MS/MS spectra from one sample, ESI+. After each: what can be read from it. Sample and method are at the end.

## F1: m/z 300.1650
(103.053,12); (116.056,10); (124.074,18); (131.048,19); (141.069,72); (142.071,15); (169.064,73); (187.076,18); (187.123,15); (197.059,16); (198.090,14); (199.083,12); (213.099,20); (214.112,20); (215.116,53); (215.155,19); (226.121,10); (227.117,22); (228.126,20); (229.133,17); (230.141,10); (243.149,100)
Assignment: Likely calcium adduct ion: CaC14H30NOS+. Estimated probability 0.52. Eluted at 5.1 min.

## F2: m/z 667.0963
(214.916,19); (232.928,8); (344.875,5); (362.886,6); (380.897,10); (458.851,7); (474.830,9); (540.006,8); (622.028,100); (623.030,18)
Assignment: Likely inorganic or metal-containing ion. Estimated probability 0.80. Eluted at 0.2 min.

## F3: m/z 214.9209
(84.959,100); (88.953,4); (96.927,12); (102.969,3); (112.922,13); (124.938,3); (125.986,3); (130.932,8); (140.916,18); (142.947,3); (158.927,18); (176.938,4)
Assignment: Likely inorganic or metal-containing ion. Estimated probability 0.80. Eluted at 0.2 min.

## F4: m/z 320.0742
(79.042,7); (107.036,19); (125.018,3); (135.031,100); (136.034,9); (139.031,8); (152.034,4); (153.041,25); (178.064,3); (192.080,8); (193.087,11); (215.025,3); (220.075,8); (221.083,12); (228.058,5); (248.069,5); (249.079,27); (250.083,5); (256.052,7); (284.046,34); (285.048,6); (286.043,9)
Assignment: Likely calcium adduct ion: CaC13H18N3O2S+. Estimated probability 0.50. Eluted at 5.3 min.

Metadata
Source: Homo sapiens
Mass spectrometer: maXis
Clinical group: ulcerative colitis
Material: feces
Data set: IBD 200 Human Fecal and Serum Samples 020520
